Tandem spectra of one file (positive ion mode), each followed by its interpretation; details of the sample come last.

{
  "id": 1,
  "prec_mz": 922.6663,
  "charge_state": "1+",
  "peaks": {"97.101": [49, "C7H13+"],"111.117": 35,"113.060": 23,"117.091": [163, "C6H13O2+"],"131.070": [75, "C6H11O3+"],"133.086": [999, "C6H13O3+"],"135.102": 22,"175.096": [42, "C8H15O4+"],"177.112": [251, "C8H17O4+"],"221.137": 22}
}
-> Best ion formula, uncertain: C45H96NO17+. (p = 0.66). It comes off at 7.2 min.
Chance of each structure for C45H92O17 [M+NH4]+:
  42% CCCCCCCCCCCCCOCCOCCOCCOCCOCCOCCOCCOCCOCCOCCOCCOCCOCCOCCOCCOCCO
  6% CC(C)CCCCCCCCCCOCCOCCOCCOCCOCCOCCOCCOCCOCCOCCOCCOCCOCCOCCOCCOCCO
  52% none of these

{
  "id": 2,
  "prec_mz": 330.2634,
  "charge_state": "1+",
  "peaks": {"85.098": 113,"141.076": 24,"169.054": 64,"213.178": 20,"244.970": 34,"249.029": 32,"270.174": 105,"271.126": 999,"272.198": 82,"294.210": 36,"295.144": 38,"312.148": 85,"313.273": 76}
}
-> Best ion formula, uncertain: C18H36NO4+. Some main peaks are unassigned, so the spectrum may be mixed. It comes off at 3.7 min.

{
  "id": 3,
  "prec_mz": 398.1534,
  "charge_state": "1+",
  "peaks": {"128.953": 21,"172.097": [81, "C8H14NO3+"],"253.079": [999, "C15H13N2S+"],"279.095": [151, "C17H15N2S+"],"398.153": [945, "C21H24N3O3S+ (precursor)"]}
}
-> [M+H]+ of C21H23N3O3S, probably O=C(O)COCCN1CCN(C2=Nc3ccccc3Sc3ccccc32)CC1. Class: Benzothiazepines. (p = 0.74). It comes off at 2.9 min.
Chance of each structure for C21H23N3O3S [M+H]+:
  74% O=C(O)COCCN1CCN(C2=Nc3ccccc3Sc3ccccc32)CC1
  26% none of these

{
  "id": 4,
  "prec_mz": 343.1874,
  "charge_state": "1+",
  "peaks": {"98.984": [523, "H4O4P+"],"101.096": [176, "C6H13O+"],"125.000": [254, "C2H6O4P+"],"143.010": [999, "C2H8O5P+"],"169.026": [67, "C4H10O5P+"],"187.037": [148, "C4H12O6P+"],"199.073": [309, "C6H16O5P+"],"240.231": 74,"243.099": [846, "C8H20O6P+"],"283.191": 55,"284.192": 21,"343.190": [85, "C14H32O7P+ (precursor)"]}
}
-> Tentatively bis(2-butoxyethyl) 2-hydroxyethyl phosphate, CCCCOCCOP(=O)(OCCO)OCCOCCCC (C14H31O7P, [M+H]+). Class: Organic phosphoric acids and derivatives. (p = 0.62). It comes off at 3.6 min.
Chance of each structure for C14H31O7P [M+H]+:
  62% bis(2-butoxyethyl) 2-hydroxyethyl phosphate, CCCCOCCOP(=O)(OCCO)OCCOCCCC
  5% CCCCOCCOCCOP(=O)(O)OCCOCCCC (in silico)
  33% none of these

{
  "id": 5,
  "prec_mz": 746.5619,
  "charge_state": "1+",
  "peaks": {"97.101": [47, "C7H13+"],"111.117": 37,"117.091": [140, "C6H13O2+"],"131.070": [57, "C6H11O3+"],"133.086": [999, "C6H13O3+"],"135.101": 20,"175.097": 31,"177.112": [285, "C8H17O4+"],"183.211": 23,"221.139": 32,"227.237": 20,"271.263": 30,"563.402": 28}
}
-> [M+NH4]+ of C37H76O13; a weak lead is CCCCCCCCCCCCCOCCOCCOCCOCCOCCOCCOCCOCCOCCOCCOCCOCCO or something close to it. (p = 0.51). It comes off at 7.5 min.
Chance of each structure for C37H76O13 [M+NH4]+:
  35% CCCCCCCCCCCCCOCCOCCOCCOCCOCCOCCOCCOCCOCCOCCOCCOCCO
  6% CC(C)CCCCCCCCCCOCCOCCOCCOCCOCCOCCOCCOCCOCCOCCOCCOCCO
  59% none of these

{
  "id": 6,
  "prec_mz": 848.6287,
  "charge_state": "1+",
  "peaks": {"97.101": [54, "C7H13+"],"111.117": [43, "C8H15+"],"117.091": [150, "C6H13O2+"],"131.070": [61, "C6H11O3+"],"133.086": [999, "C6H13O3+"],"175.096": 29,"177.112": [270, "C8H17O4+"],"221.137": 32}
}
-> Ion C42H90NO15+, likely [M+NH4]+ of C42H86O15; structure open. Class: Organooxygen compounds. (p = 0.83). It comes off at 8.0 min.
Chance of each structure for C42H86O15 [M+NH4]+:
  48% CCCCCCCCCCCCCCOCCOCCOCCOCCOCCOCCOCCOCCOCCOCCOCCOCCOCCOCCO
  52% none of these

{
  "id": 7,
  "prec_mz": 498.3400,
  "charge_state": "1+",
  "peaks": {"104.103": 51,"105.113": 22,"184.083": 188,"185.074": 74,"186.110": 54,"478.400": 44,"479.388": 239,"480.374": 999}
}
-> Best ion formula, uncertain: C27H48NO7+. A better scan would help confirm this. Some main peaks are unassigned, so the spectrum may be mixed. It comes off at 7.7 min.

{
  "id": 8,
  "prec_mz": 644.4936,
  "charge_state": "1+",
  "peaks": {"97.101": [45, "C7H13+"],"111.117": [44, "C8H15+"],"113.132": 25,"117.091": [106, "C6H13O2+"],"131.070": [41, "C6H11O3+"],"133.086": [999, "C6H13O3+"],"135.102": 21,"169.195": 30,"175.096": 23,"177.112": [291, "C8H17O4+"],"221.138": 37,"257.247": [43, "C16H33O2+"]}
}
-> [M+NH4]+ of C32H66O11; a weak lead is CCCCCCCCCCCCOCCOCCOCCOCCOCCOCCOCCOCCOCCOCCO or something close to it. Class: Organooxygen compounds. (p = 0.70). It comes off at 7.0 min.
Chance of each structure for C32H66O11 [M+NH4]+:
  70% CCCCCCCCCCCCOCCOCCOCCOCCOCCOCCOCCOCCOCCOCCO
  30% none of these

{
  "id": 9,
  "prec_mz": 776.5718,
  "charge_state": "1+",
  "peaks": {"97.101": [43, "C7H13+"],"99.117": 22,"111.117": [42, "C8H15+"],"117.091": [143, "C6H13O2+"],"131.070": [52, "C6H11O3+"],"133.086": [999, "C6H13O3+"],"175.096": 33,"177.112": [280, "C8H17O4+"],"221.138": 27,"257.247": 33}
}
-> [M+NH4]+ of C38H78O14; a weak lead is CCCCCCCCCCCCOCCOCCOCCOCCOCCOCCOCCOCCOCCOCCOCCOCCOCCO or something close to it. (p = 0.57). It comes off at 6.9 min.
Chance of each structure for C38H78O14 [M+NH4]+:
  57% CCCCCCCCCCCCOCCOCCOCCOCCOCCOCCOCCOCCOCCOCCOCCOCCOCCO
  43% none of these

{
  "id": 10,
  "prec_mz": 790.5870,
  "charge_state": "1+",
  "peaks": {"97.101": 38,"111.117": 38,"113.132": 21,"117.091": [143, "C6H13O2+"],"131.070": [61, "C6H11O3+"],"133.086": [999, "C6H13O3+"],"135.102": 22,"175.096": 38,"177.112": [290, "C8H17O4+"],"183.210": 23,"221.138": 29,"227.237": 23,"271.263": 21}
}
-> Ion C39H84NO14+, likely [M+NH4]+ of C39H80O14; structure open. Class: Organooxygen compounds. (p = 0.82). It comes off at 7.4 min.
Chance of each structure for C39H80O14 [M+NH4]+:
  29% CCCCCCCCCCCCCOCCOCCOCCOCCOCCOCCOCCOCCOCCOCCOCCOCCOCCO
  11% CC(C)CCCCCCCCCCOCCOCCOCCOCCOCCOCCOCCOCCOCCOCCOCCOCCOCCO
  60% none of these

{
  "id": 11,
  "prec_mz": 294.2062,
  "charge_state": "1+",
  "peaks": {"93.894": 33,"102.073": 32,"128.954": 161,"143.972": 34,"148.947": 33,"161.096": [154, "C11H13O+"],"175.111": [62, "C12H15O+"],"175.809": 31,"177.070": 37,"202.252": 39,"203.107": 350,"221.117": [999, "C13H17O3+ loss of C4H11N"],"276.193": 44,"277.179": [43, "C17H25O3+ loss of NH3"],"284.957": 32,"294.206": [184, "C17H28NO3+ (precursor)"]}
}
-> Best ion formula, uncertain: C17H28NO3+. A better scan would help confirm this. (p = 0.87). It comes off at 5.4 min.

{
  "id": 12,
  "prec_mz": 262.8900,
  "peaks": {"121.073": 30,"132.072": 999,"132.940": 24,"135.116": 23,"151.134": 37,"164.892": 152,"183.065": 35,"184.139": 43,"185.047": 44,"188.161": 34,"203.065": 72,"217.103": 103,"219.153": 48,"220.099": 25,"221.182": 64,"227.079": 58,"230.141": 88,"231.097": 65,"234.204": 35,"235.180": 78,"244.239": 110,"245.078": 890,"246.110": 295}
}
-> Reads as inorganic or metal-containing ion. A better scan would help confirm this. (p = 0.78). It comes off at 2.3 min.

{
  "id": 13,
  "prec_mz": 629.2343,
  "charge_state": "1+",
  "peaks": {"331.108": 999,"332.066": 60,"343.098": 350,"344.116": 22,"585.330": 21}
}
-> Tentative formulas, best first: C34H38NaO10+ 0.19. It comes off at 3.1 min.

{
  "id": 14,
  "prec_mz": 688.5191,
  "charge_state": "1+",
  "peaks": {"97.101": 37,"111.117": 28,"113.132": 26,"117.091": [116, "C6H13O2+"],"131.070": [49, "C6H11O3+"],"133.086": [999, "C6H13O3+"],"175.096": 26,"177.112": [275, "C8H17O4+"],"221.138": 40,"257.247": 37}
}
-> [M+NH4]+ of C34H70O12; a weak lead is CCCCCCCCCCCCOCCOCCOCCOCCOCCOCCOCCOCCOCCOCCOCCO or something close to it. Class: Organooxygen compounds. (p = 0.69). It comes off at 7.0 min.
Chance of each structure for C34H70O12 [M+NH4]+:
  69% CCCCCCCCCCCCOCCOCCOCCOCCOCCOCCOCCOCCOCCOCCOCCO
  31% none of these

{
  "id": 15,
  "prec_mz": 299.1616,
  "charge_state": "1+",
  "peaks": {"98.984": [100, "H4O4P+"],"101.096": [161, "C6H13O+"],"125.000": [57, "C2H6O4P+"],"143.011": [214, "C2H8O5P+"],"199.073": [999, "C6H16O5P+"],"243.099": 27,"299.162": [176, "C12H28O6P+ (precursor)"]}
}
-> Tentatively Bis(2-butoxyethyl) hydrogen phosphate, CCCCOCCOP(=O)(O)OCCOCCCC (C12H27O6P, [M+H]+). Class: Organic phosphoric acids and derivatives. (p = 0.52). It comes off at 6.0 min.
Chance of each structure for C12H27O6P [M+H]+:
  52% Bis(2-butoxyethyl) hydrogen phosphate, CCCCOCCOP(=O)(O)OCCOCCCC
  3% bis(1-butoxyethyl) hydrogen phosphate, CCCCOC(C)OP(=O)(O)OC(C)OCCCC
  45% none of these

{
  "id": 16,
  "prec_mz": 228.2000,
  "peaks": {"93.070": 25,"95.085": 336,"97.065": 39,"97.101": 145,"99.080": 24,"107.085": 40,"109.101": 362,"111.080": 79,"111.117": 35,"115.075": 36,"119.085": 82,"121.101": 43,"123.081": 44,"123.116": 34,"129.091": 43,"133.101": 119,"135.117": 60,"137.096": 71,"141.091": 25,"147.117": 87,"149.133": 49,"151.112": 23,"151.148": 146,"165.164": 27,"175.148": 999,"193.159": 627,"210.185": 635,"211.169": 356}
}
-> Unassigned. It comes off at 3.5 min.

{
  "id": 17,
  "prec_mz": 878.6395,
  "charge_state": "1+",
  "peaks": {"97.101": [43, "C7H13+"],"111.117": 38,"117.091": [164, "C6H13O2+"],"131.070": [60, "C6H11O3+"],"133.086": [999, "C6H13O3+"],"175.097": 37,"177.112": [253, "C8H17O4+"],"221.138": 23}
}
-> [M+NH4]+ of C43H88O16; a weak lead is CCCCCCCCCCCCCOCCOCCOCCOCCOCCOCCOCCOCCOCCOCCOCCOCCOCCOCCOCCO or something close to it. Class: Organooxygen compounds. (p = 0.51). It comes off at 7.3 min.
Chance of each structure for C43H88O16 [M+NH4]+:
  24% CCCCCCCCCCCCCOCCOCCOCCOCCOCCOCCOCCOCCOCCOCCOCCOCCOCCOCCOCCO
  12% CC(C)CCCCCCCCCCOCCOCCOCCOCCOCCOCCOCCOCCOCCOCCOCCOCCOCCOCCOCCO
  64% none of these

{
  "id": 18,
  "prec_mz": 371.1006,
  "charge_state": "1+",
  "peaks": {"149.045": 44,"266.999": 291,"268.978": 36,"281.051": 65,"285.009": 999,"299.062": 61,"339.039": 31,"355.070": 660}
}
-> Reads as siloxane background ion. A better scan would help confirm this. (p = 0.93). It comes off at 7.9 min.

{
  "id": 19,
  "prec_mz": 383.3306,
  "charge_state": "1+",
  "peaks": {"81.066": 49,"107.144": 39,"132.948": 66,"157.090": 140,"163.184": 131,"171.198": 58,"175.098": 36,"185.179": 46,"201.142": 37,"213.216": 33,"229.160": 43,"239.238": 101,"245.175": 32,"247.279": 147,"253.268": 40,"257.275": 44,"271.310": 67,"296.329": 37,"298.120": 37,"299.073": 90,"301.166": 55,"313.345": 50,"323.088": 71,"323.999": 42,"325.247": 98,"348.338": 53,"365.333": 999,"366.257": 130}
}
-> Best ion formula, uncertain: C27H43O+. A better scan would help confirm this. Some main peaks are unassigned, so the spectrum may be mixed. It comes off at 4.8 min.

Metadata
Acquired on: LTQ Velos ETD
Run type: pooled QC
Method: LC-MS/MS lipidomics positive mode
Project: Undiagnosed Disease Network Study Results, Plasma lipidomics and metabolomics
